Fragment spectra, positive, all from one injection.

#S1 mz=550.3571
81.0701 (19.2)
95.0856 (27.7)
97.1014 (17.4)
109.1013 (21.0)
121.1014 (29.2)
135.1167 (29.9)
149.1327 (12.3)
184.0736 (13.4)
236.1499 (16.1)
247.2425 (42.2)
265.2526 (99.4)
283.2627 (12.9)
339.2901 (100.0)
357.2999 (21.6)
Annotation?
Likely formula C27H48O10 ([M+NH4]+, ion C27H52NO10+). This scan alone may not settle the call. It comes off at 330 s.

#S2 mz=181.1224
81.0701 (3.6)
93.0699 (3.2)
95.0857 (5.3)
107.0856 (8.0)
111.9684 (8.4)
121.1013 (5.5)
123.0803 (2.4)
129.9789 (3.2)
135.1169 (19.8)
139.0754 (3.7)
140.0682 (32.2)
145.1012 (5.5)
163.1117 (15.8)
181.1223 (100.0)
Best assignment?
Losses from the precursor: H2O to 163.1117, 2 H2O to 145.1012, CH2O2 to 135.1169, C2H4O2 to 121.1013. Fragments: 163.1117 C11H15O+, 145.1012 C11H13+, 135.1169 C10H15+, 121.1013 C9H13+, 107.0856 C8H11+, 95.0857 C7H11+. [M+H]+ of C11H16O2, probably Dihydroactinidiolide, CC1(C)CCCC2(C)OC(=O)C=C12. It comes off at 226 s.
Ranked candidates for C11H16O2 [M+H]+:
  Dihydroactinidiolide, CC1(C)CCCC2(C)OC(=O)C=C12, p=83%
  none of these, p=17%

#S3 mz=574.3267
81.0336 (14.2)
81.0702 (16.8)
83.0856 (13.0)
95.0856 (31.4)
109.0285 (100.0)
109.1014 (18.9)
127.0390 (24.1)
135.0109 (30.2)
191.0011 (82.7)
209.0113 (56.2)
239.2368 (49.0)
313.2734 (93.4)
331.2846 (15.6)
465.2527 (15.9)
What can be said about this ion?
Likely the lipid SQMG 16:0 (C25H48O11S, [M+NH4]+). It comes off at 292 s.

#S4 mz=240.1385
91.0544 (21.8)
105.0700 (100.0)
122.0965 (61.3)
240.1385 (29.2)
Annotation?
[M+H]+ of C16H17NO, probably 2-phenyl-N-(2-phenylethyl)acetamide, O=C(Cc1ccccc1)NCCc1ccccc1. It comes off at 237 s.
Ranked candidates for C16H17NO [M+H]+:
  2-phenyl-N-(2-phenylethyl)acetamide, O=C(Cc1ccccc1)NCCc1ccccc1, p=72%
  none of these, p=28%

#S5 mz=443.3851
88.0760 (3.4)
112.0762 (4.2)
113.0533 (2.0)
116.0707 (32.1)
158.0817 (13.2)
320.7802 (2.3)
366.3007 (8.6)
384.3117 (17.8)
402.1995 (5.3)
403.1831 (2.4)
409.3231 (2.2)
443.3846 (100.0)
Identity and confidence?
Losses from the precursor: C3H9N to 384.3117. Candidate ion formulas, none certain: C25H51N2O4+ (71% of fragment height). Top candidate: [M+H]+ of C25H50N2O4. Assuming C25H51N2O4+: fragments: 384.3117 C22H42NO4+, 366.3007 C22H40NO3+, 158.0817 C7H12NO3+, 116.0707 C5H10NO2+, 112.0762 C6H10NO+, 88.0760 C4H10NO+. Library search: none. It comes off at 273 s.

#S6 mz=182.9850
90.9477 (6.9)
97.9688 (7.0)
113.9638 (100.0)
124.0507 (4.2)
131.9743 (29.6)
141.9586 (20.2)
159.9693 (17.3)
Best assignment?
Likely inorganic or metal-containing ion. It comes off at 285 s.

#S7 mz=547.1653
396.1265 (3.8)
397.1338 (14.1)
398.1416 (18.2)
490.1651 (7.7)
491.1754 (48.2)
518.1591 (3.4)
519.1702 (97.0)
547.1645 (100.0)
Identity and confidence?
Losses from the precursor: CO to 519.1702. Candidate ion formulas, none certain: C21H32NaO15+ (85% of fragment height). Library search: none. It comes off at 307 s.

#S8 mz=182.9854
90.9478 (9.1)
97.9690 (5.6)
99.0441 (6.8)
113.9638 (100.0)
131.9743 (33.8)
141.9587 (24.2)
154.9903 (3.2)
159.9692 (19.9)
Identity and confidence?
Likely inorganic or metal-containing ion. It comes off at 252 s.

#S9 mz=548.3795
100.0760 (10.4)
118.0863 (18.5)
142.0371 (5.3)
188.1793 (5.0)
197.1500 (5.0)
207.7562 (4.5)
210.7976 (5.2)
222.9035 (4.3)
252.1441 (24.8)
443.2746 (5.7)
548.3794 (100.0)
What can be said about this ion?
By mass alone: 118.0863 C5H12NO2+, 100.0760 C5H10NO+. No confident formula. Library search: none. It comes off at 237 s.

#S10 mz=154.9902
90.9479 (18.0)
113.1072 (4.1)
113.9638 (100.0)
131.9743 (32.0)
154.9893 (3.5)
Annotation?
Likely inorganic or metal-containing ion. It comes off at 277 s.

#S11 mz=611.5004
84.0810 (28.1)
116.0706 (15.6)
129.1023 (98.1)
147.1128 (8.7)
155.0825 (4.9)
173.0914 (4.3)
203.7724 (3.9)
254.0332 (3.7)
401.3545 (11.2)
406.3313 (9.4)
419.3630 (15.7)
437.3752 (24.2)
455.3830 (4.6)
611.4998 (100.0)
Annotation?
Tentative composition C35H67N2O6+. It comes off at 340 s.

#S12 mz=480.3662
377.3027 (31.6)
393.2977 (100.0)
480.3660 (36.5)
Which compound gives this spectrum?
Tentative composition C26H51NNaO5+. This scan alone may not settle the call. It comes off at 301 s.

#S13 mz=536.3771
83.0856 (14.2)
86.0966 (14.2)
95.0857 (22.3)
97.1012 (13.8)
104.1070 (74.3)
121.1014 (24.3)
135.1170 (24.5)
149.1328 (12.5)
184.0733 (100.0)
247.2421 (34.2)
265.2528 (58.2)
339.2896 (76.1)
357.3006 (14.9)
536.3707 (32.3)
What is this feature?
By mass alone: 135.1170 C10H15+, 121.1014 C9H13+, 104.1070 C5H14NO+. Candidate ion formulas, none certain: C31H54NO4S+ (91% of fragment height). Top candidate: [M+H]+ of C31H53NO4S. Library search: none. It comes off at 322 s.

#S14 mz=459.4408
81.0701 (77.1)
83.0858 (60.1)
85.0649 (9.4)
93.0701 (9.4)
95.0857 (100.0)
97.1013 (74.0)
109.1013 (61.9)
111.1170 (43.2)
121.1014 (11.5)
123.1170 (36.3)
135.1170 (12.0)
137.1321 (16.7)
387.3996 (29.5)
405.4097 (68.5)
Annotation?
Losses from the precursor: 3 H2O to 405.4097. Assigned ions: 405.4097 C28H53O+, 97.1013 C7H13+, 95.0857 C7H11+, 81.0701 C6H9+. [M+H]+ of C28H58O4; a weak lead is octacosane-1,3,25,27-tetrol, CC(O)CC(O)CCCCCCCCCCCCCCCCCCCCCC(O)CCO or something close to it. It comes off at 339 s.
Ranked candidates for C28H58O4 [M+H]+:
  octacosane-1,3,25,27-tetrol, CC(O)CC(O)CCCCCCCCCCCCCCCCCCCCCC(O)CCO, p=26%
  OCCCC(O)CCCCCCCCCCCCCCCCCCCCCC(O)CCO (in silico), p=3%
  none of these, p=71%

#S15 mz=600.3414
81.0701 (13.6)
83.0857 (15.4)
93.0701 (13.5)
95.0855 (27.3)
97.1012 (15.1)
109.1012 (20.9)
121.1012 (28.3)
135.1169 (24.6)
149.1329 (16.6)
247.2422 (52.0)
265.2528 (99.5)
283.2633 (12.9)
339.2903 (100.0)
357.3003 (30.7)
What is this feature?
Main product ions: 339.2903 C21H39O3+, 265.2528 C18H33O+, 247.2422 C18H31+. A weak lead: SQMG 18:1, C27H50O11S, [M+NH4]+. It comes off at 298 s.

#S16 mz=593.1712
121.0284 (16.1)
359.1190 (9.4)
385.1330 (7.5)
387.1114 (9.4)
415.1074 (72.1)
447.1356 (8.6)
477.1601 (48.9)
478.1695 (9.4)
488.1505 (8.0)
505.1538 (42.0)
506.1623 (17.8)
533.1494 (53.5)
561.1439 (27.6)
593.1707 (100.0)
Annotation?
Losses from the precursor: CH4O to 561.1439, C2H4O2 to 533.1494. Candidate ion formulas, none certain: C37H25N2O6+ (94% of fragment height). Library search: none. It comes off at 280 s.

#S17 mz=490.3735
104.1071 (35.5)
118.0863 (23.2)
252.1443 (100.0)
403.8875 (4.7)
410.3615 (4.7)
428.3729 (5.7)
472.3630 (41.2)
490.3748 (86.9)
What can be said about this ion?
Losses from the precursor: H2O to 472.3630. Likely LDGCC 16:0, CCCCCCCCCCCCCCCC(=O)OCC(O)COC(OCC[N+](C)(C)C)C(=O)[O-] or a close isomer (C26H51NO7, [M+H]+). It comes off at 307 s.
Ranked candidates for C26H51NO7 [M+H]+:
  LDGCC 16:0, CCCCCCCCCCCCCCCC(=O)OCC(O)COC(OCC[N+](C)(C)C)C(=O)[O-], p=36%
  none of these, p=64%

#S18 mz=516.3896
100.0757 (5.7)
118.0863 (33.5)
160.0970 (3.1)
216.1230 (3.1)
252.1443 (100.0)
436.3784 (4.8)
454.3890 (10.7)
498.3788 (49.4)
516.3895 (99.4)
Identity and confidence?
Losses from the precursor: H2O to 498.3788. [M+H]+ of C28H53NO7; a weak lead is LDGCC 18:1, CCCCCCCCC=CCCCCCCCC(=O)OCC(O)COC(OCC[N+](C)(C)C)C(=O)[O-] or something close to it. It comes off at 319 s.
Ranked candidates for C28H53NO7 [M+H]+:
  LDGCC 18:1, CCCCCCCCC=CCCCCCCCC(=O)OCC(O)COC(OCC[N+](C)(C)C)C(=O)[O-], p=28%
  none of these, p=72%

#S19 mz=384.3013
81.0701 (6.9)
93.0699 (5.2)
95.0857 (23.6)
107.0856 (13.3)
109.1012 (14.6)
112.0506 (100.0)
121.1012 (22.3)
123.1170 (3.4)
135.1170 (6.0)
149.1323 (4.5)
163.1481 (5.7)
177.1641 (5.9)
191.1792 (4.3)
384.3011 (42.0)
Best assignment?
Main product ions: 121.1012 C9H13+, 112.0506 C4H6N3O+, 109.1012 C8H13+, 95.0857 C7H11+. Likely formula C24H37N3O ([M+H]+, ion C24H38N3O+). It comes off at 287 s.

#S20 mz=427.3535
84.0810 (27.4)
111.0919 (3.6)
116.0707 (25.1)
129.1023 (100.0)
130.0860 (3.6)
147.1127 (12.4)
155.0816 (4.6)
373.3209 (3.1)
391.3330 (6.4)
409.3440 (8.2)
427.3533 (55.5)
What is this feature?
A weak lead: FA 18:1;O amide of lysine, C24H46N2O4, [M+H]+. It comes off at 269 s.

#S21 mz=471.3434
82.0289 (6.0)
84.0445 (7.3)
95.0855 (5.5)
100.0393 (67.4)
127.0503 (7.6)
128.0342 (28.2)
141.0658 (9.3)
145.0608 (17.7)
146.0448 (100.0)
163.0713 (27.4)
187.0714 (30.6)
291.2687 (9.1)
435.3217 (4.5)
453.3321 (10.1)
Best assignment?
Losses from the precursor: H2O to 453.3321. Main product ions: 146.0448 C5H8NO4+, 100.0393 C4H6NO2+. Likely formula C25H46N2O6 ([M+H]+, ion C25H47N2O6+). It comes off at 322 s.

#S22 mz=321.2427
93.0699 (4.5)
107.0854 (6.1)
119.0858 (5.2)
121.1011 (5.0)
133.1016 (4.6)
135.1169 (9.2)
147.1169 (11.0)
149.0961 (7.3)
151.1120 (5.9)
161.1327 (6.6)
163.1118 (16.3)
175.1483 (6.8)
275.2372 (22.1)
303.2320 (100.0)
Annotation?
Losses from the precursor: H2O to 303.2320, CH2O2 to 275.2372. Assigned ions: 303.2320 C20H31O2+, 275.2372 C19H31O+, 163.1118 C11H15O+. [M+H]+ of C20H32O3; a weak lead is 12,15-Epoxy-13,14-dimethyloctadeca-12,14,16-trienoic acid, CC=Cc1oc(CCCCCCCCCCC(=O)O)c(C)c1C or something close to it. It comes off at 263 s.
Ranked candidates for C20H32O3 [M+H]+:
  12,15-Epoxy-13,14-dimethyloctadeca-12,14,16-trienoic acid, CC=Cc1oc(CCCCCCCCCCC(=O)O)c(C)c1C, p=58%
  6-Oxocativic acid, CC1=CC(=O)C2C(C)(C)CCCC2(C)C1CCC(C)CC(=O)O, p=6%
  none of these, p=36%

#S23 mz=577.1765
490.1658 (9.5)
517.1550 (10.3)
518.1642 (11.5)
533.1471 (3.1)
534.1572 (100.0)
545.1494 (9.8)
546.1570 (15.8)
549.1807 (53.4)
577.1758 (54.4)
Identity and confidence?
Losses from the precursor: CO to 549.1807, C2H4O2 to 517.1550. No confident formula. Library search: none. It comes off at 314 s.

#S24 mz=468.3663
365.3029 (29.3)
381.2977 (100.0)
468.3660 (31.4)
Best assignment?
Tentative composition C25H51NNaO5+. This scan alone may not settle the call. It comes off at 310 s.

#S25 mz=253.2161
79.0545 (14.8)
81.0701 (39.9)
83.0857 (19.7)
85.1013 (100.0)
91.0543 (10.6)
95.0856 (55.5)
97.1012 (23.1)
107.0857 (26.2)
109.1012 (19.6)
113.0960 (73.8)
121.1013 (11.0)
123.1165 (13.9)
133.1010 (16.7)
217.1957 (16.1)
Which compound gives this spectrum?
Losses from the precursor: 2 H2O to 217.1957. Tentatively 10-keto palmitic acid, CCCCCCC(=O)CCCCCCCCC(=O)O (C16H30O3, [M+H-H2O]+). Likely class: Fatty Acyls. It comes off at 308 s.
Ranked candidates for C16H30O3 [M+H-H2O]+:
  10-keto palmitic acid, CCCCCCC(=O)CCCCCCCCC(=O)O, p=56%
  none of these, p=44%

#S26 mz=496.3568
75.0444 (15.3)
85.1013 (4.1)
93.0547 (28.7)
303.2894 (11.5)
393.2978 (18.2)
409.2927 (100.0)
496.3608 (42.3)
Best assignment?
By mass alone: 93.0547 C3H9O3+, 75.0444 C3H7O2+. No confident formula. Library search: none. It comes off at 316 s.

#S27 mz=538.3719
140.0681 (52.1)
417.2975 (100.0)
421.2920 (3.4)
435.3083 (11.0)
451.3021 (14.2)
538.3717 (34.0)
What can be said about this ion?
Tentative composition C28H53NNaO7+. This scan alone may not settle the call. It comes off at 321 s.

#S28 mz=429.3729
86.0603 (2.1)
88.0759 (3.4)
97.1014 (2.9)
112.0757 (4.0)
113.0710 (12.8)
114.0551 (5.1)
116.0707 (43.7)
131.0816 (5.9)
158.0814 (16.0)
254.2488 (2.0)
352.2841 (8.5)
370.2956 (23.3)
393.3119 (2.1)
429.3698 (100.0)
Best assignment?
By mass alone: 158.0814 C7H12NO3+, 116.0707 C5H10NO2+, 113.0710 C5H9N2O+. No confident formula. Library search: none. It comes off at 263 s.

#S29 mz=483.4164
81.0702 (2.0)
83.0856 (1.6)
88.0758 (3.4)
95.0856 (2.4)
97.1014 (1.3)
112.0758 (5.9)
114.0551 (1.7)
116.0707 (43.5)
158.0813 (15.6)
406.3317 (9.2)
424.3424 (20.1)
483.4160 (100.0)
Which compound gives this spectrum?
Losses from the precursor: C3H9N to 424.3424. Tentative composition C28H55N2O4+. It comes off at 296 s.

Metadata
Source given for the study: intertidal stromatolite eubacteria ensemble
Acquired on: Q Exactive
Study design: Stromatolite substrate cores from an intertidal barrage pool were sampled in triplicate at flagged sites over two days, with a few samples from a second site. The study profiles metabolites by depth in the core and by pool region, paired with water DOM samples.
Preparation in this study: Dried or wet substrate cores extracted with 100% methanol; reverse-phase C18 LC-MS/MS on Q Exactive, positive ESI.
Sample metadata: time: day 2; setting: Middle of pool; method: C18 reverse phase, positive ESI, Q Exactive; core depth: bottom; extract: methanol (100%); material: stromatolite substrate core
Study: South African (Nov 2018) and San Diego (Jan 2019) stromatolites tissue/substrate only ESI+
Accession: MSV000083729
